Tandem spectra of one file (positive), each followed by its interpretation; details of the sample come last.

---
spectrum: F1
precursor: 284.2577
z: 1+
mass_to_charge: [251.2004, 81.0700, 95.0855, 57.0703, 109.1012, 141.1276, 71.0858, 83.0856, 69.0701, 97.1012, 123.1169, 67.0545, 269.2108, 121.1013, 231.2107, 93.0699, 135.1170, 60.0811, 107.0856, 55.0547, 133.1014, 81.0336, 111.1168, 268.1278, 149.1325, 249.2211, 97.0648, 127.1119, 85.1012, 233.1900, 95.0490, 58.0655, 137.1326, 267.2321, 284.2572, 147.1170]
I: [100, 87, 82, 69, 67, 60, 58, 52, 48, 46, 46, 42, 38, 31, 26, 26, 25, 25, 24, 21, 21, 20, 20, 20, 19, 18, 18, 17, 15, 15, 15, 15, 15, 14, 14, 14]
label: [null, "C6H9+", "C7H11+", "C4H9+", "C8H13+", "C9H17O+", "C5H11+", "C6H11+", "C5H9+", "C7H13+", null, "C5H7+", null, null, "C17H27+ (2 H2O + NH3 lost)", "C7H9+", "C10H15+", "C3H10N+", "C8H11+", "C4H7+", "C10H13+", "C5H5O+", "C8H15+", null, "C11H17+", "C17H29O+ (H2O + NH3 lost)", "C6H9O+", "C8H15O+", "C6H13+", null, "C6H7O+", "C3H8N+", "C10H17+", "C17H31O2+ (NH3 lost)", "C17H34NO2+ precursor", "C11H15+"]
-> Ion formula C17H34NO2+; adduct and structure open. RT = 5.4 min

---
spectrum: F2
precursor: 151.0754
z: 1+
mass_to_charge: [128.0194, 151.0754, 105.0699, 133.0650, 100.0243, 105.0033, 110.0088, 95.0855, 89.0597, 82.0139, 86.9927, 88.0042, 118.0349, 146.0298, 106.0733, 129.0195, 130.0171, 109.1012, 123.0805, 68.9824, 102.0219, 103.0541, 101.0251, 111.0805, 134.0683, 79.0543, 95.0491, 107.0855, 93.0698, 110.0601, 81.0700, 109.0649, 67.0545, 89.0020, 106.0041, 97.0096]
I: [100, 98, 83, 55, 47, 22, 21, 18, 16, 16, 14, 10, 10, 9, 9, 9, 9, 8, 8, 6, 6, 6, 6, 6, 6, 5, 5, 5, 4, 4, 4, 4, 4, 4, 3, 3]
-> Best ion formula, uncertain: C9H11O2+. May be an in-source fragment. RT = 5.3 min

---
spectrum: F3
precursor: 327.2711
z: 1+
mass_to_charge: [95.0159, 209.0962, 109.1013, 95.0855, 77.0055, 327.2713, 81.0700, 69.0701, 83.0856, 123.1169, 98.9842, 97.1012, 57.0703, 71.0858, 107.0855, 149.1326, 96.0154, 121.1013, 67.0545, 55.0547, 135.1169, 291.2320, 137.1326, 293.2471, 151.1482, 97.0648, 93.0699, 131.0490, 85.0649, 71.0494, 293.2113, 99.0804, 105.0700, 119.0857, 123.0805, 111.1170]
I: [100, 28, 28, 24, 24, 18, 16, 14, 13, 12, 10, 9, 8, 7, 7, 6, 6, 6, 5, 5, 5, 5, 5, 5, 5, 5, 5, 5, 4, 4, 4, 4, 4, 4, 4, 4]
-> Low-mass fragments fit 137.1326 C10H17+, 109.1013 C8H13+, 107.0855 C8H11+, 97.1012 C7H13+, 95.0855 C7H11+, 83.0856 C6H11+, 81.0700 C6H9+, 71.0858 C5H11+, 69.0701 C5H9+, 67.0545 C5H7+, 57.0703 C4H9+, 55.0547 C4H7+. No confident formula. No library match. RT = 5.6 min

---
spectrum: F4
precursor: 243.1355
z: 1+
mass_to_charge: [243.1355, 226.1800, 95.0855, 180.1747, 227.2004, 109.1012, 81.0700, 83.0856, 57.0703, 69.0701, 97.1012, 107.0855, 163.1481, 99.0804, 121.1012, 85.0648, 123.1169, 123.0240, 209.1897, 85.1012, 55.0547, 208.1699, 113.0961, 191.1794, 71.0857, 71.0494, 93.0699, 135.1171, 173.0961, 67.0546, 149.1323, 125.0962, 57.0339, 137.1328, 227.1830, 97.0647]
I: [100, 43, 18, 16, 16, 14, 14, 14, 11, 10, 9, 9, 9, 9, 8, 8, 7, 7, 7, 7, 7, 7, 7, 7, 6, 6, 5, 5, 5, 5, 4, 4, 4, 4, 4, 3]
label: ["C14H20NaO2+ precursor", null, "C7H11+", null, null, "C8H13+", "C6H9+", "C6H11+", "C4H9+", "C5H9+", "C7H13+", "C8H11+", "C12H19+ (C2HNaO2 lost)", "C6H11O+", null, "C5H9O+", null, null, null, "C6H13+", "C4H7+", null, "C7H13O+", null, "C5H11+", "C4H7O+", "C7H9+", "C10H15+", "C12H13O+ (C2H7NaO lost)", "C5H7+", "C11H17+ (C3H3NaO2 lost)", "C8H13O+", "C3H5O+", "C10H17+", null, "C6H9O+"]
-> Ion formula C14H20NaO2+; adduct and structure open. This ion alone may not settle the call. RT = 5.3 min

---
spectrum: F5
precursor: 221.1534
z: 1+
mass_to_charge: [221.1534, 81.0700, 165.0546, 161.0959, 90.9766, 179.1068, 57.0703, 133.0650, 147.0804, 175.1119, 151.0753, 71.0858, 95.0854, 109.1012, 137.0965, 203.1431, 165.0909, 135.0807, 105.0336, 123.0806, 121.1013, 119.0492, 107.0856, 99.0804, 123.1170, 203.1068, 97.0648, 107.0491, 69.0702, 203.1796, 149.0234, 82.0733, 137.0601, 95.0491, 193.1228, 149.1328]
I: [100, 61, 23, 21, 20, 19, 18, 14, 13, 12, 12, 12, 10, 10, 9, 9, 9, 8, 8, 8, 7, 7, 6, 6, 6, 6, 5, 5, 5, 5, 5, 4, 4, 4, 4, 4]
label: ["C14H21O2+ precursor", "C6H9+", null, "C11H13O+ (C3H8O lost)", null, "C11H15O2+ (C3H6 lost)", "C4H9+ (piece *CC(C)C)", "C9H9O+ (C5H12O lost)", "C10H11O+ (C4H10O lost)", "C12H15O+ (C2H6O lost)", "C9H11O2+ (piece *C(=O)c1ccc(OCC)cc1)", "C5H11+ (piece *CCC(C)C)", "C7H11+", "C8H13+", "C9H13O+ (C5H8O lost)", "C14H19O+ (H2O lost)", "C10H13O2+ (piece *CC(=O)c1ccc(OCC)cc1)", "C9H11O+ (C5H10O lost)", "C7H5O+ benzoyl", null, null, "C8H7O+", "C8H11+", "C6H11O+ (piece *C(=O)CCC(C)C)", null, null, "C6H9O+", "C7H7O+", "C5H9+", null, null, null, "C8H9O2+ (C6H12 lost)", "C6H7O+", "C12H17O2+ (C2H4 lost)", "C11H17+ (C3H4O2 lost)"]
-> Likely 1-(4-ethoxyphenyl)-4-methylpentan-1-one, CCOc1ccc(C(=O)CCC(C)C)cc1 (C14H20O2, [M+H]+). Class: Organooxygen compounds. RT = 5.6 min.
Candidates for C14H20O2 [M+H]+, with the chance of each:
  1-(4-ethoxyphenyl)-4-methylpentan-1-one, CCOc1ccc(C(=O)CCC(C)C)cc1: 70%
  something else: 30%

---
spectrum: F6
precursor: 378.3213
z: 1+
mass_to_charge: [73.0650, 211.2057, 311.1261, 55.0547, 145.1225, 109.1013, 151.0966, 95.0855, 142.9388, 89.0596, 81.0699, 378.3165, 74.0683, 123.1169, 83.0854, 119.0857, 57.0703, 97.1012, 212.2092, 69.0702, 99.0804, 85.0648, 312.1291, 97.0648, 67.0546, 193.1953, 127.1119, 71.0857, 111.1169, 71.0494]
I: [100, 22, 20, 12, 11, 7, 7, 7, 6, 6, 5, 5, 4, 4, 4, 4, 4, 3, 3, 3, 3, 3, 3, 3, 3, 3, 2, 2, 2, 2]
label: ["C4H9O+", null, null, "C4H7+", "C8H17O2+", "C8H13+", "C6H15O4+", "C7H11+", null, null, "C6H9+", null, null, null, null, null, null, null, null, null, null, null, null, null, null, null, null, null, null, null]
-> C20H44NO5+; most likely C20H40O5 as [M+NH4]+. No structure assigned. RT = 5.3 min

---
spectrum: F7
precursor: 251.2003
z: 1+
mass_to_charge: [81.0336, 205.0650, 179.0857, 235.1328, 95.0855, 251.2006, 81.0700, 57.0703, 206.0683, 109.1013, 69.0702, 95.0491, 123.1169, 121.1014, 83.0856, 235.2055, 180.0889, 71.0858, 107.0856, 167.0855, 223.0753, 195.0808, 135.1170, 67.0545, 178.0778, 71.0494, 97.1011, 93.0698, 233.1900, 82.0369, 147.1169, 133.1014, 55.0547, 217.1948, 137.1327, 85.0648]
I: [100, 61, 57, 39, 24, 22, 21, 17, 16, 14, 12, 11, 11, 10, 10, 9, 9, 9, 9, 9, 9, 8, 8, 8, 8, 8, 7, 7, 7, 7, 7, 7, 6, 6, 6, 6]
label: ["C5H5O+", null, null, null, "C7H11+", "C16H27O2+ precursor", "C6H9+", "C4H9+", null, "C8H13+", "C5H9+", "C6H7O+", null, null, "C6H11+", null, null, "C5H11+", "C8H11+", null, null, null, "C10H15+", "C5H7+", null, "C4H7O+", "C7H13+", "C7H9+", "C16H25O+ (H2O lost)", null, "C11H15+", "C10H13+", "C4H7+", null, "C10H17+", "C5H9O+"]
-> C16H27O2+; most likely C16H26O2 as [M+H]+. No structure assigned. RT = 5.4 min.
Candidates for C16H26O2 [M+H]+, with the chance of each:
  1-(furan-2-yl)dodecan-3-one, CCCCCCCCCC(=O)CCc1ccco1: 26%
  something else: 74%

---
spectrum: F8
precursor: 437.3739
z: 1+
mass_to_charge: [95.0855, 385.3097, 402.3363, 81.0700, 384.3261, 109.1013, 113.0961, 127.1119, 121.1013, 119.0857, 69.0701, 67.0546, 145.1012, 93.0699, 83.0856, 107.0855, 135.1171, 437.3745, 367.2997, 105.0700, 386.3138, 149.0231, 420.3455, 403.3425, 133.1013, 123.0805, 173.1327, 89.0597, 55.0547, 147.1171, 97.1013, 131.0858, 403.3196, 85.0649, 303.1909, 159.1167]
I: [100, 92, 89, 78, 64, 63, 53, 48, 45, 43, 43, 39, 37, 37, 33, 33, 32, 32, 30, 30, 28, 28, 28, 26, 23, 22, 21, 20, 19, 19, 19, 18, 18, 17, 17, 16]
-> Neutral losses: H2O + NH3 to 402.3363. Low-mass fragments fit 173.1327 C13H17+, 159.1167 C12H15+, 147.1171 C11H15+, 145.1012 C11H13+, 135.1171 C10H15+, 133.1013 C10H13+, 131.0858 C10H11+, 127.1119 C8H15O+, 119.0857 C9H11+, 113.0961 C7H13O+, 109.1013 C8H13+, 107.0855 C8H11+, 105.0700 C8H9+, 97.1013 C7H13+, 95.0855 C7H11+, 93.0699 C7H9+, 89.0597 C4H9O2+, 85.0649 C5H9O+, 83.0856 C6H11+, 81.0700 C6H9+, 69.0701 C5H9+, 67.0546 C5H7+, 55.0547 C4H7+. Possible markers: 89.0597 (polyethylene glycol unit). No confident formula. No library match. RT = 5.4 min

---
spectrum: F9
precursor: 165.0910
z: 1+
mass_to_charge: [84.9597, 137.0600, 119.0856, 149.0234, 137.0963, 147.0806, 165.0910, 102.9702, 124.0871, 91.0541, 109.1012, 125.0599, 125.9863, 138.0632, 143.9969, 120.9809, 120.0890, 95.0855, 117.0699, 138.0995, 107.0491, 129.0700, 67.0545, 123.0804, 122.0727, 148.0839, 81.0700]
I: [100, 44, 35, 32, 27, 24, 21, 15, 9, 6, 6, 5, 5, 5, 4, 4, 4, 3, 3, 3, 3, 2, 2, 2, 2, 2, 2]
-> Ion formula C10H13O2+; adduct and structure open. RT = 5.2 min

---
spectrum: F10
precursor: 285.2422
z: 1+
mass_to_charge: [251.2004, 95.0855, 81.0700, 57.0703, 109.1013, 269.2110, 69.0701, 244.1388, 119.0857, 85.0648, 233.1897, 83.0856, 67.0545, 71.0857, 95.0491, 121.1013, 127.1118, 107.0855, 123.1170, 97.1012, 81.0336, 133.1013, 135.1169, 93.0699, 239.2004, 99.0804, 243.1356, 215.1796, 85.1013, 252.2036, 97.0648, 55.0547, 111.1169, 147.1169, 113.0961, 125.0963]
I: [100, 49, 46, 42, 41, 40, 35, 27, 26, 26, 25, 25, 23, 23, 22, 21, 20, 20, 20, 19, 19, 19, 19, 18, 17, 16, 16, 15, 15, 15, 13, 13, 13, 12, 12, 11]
label: ["C16H27O2+ (CH6O lost)", "C7H11+", "C6H9+", "C4H9+", "C8H13+", "C16H29O3+ (CH4 lost)", "C5H9+", null, "C9H11+", "C5H9O+", "C16H25O+ (CH8O2 lost)", "C6H11+", "C5H7+", "C5H11+", "C6H7O+", null, "C8H15O+", "C8H11+", null, "C7H13+", "C5H5O+", "C10H13+", "C10H15+", "C7H9+", "C15H27O2+ (C2H6O lost)", "C6H11O+", null, "C16H23+ (CH10O3 lost)", "C6H13+", null, "C6H9O+", "C4H7+", "C8H15+", "C11H15+", "C7H13O+", "C8H13O+"]
-> A weak lead: FA 16:1;O methyl ester, C17H32O3, [M+H]+. RT = 5.3 min

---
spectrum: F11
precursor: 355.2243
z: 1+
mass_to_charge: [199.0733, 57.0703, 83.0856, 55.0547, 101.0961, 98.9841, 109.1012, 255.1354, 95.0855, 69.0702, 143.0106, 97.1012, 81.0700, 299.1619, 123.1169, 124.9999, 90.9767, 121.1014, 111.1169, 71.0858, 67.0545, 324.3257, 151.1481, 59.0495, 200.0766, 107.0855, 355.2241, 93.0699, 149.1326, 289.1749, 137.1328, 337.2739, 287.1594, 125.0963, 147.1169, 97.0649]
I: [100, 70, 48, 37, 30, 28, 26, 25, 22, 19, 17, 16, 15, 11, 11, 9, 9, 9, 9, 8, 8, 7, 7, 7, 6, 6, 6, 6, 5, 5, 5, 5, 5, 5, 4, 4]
label: ["C6H16O5P+", "C4H9+", "C6H11+", "C4H7+", "C6H13O+", "H4O4P+", "C8H13+", "C10H24O5P+", "C7H11+", "C5H9+", "C2H8O5P+", "C7H13+", "C6H9+", "C12H28O6P+ (C4H8 lost)", null, "C2H6O4P+", null, null, "C8H15+", "C5H11+", "C5H7+", null, "C11H19+", "C3H7O+", null, "C8H11+", "C16H36O6P+ precursor", "C7H9+", "C11H17+", null, "C10H17+", null, null, "C8H13O+", "C11H15+", "C6H9O+"]
-> C16H36O6P+; most likely C16H35O6P as [M+H]+. No structure assigned. RT = 5.5 min.
Candidates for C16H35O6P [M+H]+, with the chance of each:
  CCCCOCCOP(=O)(OCCCC)OCCOCCCC (in silico): 21%
  something else: 79%

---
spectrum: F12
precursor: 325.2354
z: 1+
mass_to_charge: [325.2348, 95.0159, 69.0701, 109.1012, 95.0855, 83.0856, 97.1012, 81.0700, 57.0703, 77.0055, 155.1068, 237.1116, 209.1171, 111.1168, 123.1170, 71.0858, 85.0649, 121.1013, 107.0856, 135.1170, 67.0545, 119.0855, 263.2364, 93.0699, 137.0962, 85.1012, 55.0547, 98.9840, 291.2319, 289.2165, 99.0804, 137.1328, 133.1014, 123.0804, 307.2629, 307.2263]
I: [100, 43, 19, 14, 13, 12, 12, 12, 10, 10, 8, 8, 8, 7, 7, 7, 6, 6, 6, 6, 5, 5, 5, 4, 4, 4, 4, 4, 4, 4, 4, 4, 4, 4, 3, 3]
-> Low-mass fragments fit 119.0855 C9H11+, 111.1168 C8H15+, 109.1012 C8H13+, 107.0856 C8H11+, 99.0804 C6H11O+, 97.1012 C7H13+, 95.0855 C7H11+, 93.0699 C7H9+, 85.1012 C6H13+, 85.0649 C5H9O+, 83.0856 C6H11+, 81.0700 C6H9+, 71.0858 C5H11+, 69.0701 C5H9+, 67.0545 C5H7+, 57.0703 C4H9+, 55.0547 C4H7+. No confident formula. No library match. RT = 5.3 min

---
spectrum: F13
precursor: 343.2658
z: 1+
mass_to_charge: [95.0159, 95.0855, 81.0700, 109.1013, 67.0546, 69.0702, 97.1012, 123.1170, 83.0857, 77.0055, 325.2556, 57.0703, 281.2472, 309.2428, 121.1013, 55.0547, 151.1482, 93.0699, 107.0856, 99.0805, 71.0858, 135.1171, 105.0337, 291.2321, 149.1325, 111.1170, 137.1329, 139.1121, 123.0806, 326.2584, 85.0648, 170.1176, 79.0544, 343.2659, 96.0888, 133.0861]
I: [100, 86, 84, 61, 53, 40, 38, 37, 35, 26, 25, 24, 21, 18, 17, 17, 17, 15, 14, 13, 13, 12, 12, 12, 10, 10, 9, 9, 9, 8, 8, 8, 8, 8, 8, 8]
label: ["C2H7O2S+", "C7H11+", "C6H9+", "C8H13+", "C5H7+", "C5H9+", "C7H13+", null, "C6H11+", "C2H5OS+", "C20H37OS+ (H2O lost)", "C4H9+", "C18H33O2+ (C2H6S lost)", null, null, "C4H7+", "C11H19+", "C7H9+", "C8H11+", "C6H11O+", "C5H11+", "C10H15+", null, null, "C11H17+", "C8H15+", "C10H17+", "C9H15O+", null, null, "C5H9O+", null, "C6H7+", "C20H39O2S+ precursor", null, null]
-> Best ion formula, uncertain: C20H39O2S+. RT = 5.3 min

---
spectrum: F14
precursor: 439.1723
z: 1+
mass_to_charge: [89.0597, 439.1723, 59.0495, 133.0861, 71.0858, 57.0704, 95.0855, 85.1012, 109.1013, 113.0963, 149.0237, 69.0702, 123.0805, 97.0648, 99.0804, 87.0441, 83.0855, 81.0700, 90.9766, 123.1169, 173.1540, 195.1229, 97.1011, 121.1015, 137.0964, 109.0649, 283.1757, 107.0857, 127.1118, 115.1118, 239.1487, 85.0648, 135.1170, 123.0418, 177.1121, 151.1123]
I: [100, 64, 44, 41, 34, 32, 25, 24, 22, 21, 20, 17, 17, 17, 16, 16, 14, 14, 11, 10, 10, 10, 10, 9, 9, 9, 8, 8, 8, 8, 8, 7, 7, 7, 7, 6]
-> Low-mass fragments fit 173.1540 C10H21O2+, 151.1123 C10H15O+, 137.0964 C9H13O+, 135.1170 C10H15+, 133.0861 C6H13O3+, 127.1118 C8H15O+, 115.1118 C7H15O+, 113.0963 C7H13O+, 109.1013 C8H13+, 109.0649 C7H9O+, 107.0857 C8H11+, 99.0804 C6H11O+, 97.1011 C7H13+, 97.0648 C6H9O+, 95.0855 C7H11+, 89.0597 C4H9O2+, 87.0441 C4H7O2+, 85.1012 C6H13+, 85.0648 C5H9O+, 83.0855 C6H11+, 81.0700 C6H9+, 71.0858 C5H11+, 69.0702 C5H9+, 59.0495 C3H7O+, 57.0704 C4H9+. Possible markers: 133.0861 (polyethylene glycol unit), 89.0597 (polyethylene glycol unit). Tentative formulas, best first: C18H32O10P+ (score 0.49, explains 97%); C23H28NaO7+ (score 0.27, explains 97%). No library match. RT = 5.2 min

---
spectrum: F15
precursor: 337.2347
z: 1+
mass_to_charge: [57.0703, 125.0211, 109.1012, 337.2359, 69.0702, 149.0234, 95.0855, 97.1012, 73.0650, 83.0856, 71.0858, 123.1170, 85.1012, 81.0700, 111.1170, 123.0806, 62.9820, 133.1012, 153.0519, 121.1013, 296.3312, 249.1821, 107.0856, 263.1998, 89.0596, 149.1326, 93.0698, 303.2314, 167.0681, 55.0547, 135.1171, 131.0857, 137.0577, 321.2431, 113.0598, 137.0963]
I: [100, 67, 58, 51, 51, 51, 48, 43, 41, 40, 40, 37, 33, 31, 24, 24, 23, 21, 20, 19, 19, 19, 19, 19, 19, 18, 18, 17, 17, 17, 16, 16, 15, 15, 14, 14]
label: ["C4H9+", "C4H6NaO3+", "C8H13+", "C18H34NaO4+ precursor", "C5H9+", null, "C7H11+", "C7H13+", "C4H9O+", "C6H11+", "C5H11+", null, "C6H13+", "C6H9+", "C8H15+", null, null, "C10H13+", "C6H10NaO3+", null, null, "C14H26NaO2+ (C4H8O2 lost)", "C8H11+", "C17H27O2+ (CH7NaO2 lost)", null, "C11H17+", "C7H9+", null, "C7H12NaO3+", "C4H7+", "C10H15+", "C10H11+", "C6H10NaO2+", null, "C6H9O2+", "C9H13O+"]
-> Best ion formula, uncertain: C18H34NaO4+. This ion alone may not settle the call. RT = 5.6 min

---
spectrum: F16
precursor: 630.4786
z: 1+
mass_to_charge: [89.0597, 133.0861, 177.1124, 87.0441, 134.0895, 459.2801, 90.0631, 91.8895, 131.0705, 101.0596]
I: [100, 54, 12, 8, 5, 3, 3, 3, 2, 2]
label: ["C4H9O2+", "C6H13O3+", "C8H17O4+", "C4H7O2+", null, null, null, null, null, null]
-> Tentatively CCCCCCCCCCCOCCOCCOCCOCCOCCOCCOCCOCCOCCOCCO or a related isomer (C31H64O11, [M+NH4]+). RT = 5.6 min.
Candidates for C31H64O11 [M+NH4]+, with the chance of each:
  CCCCCCCCCCCOCCOCCOCCOCCOCCOCCOCCOCCOCCOCCO: 58%
  something else: 42%

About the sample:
Acquired on: Q Exactive
Run type: blank
Title: Schizophrenia and aging study
Accession: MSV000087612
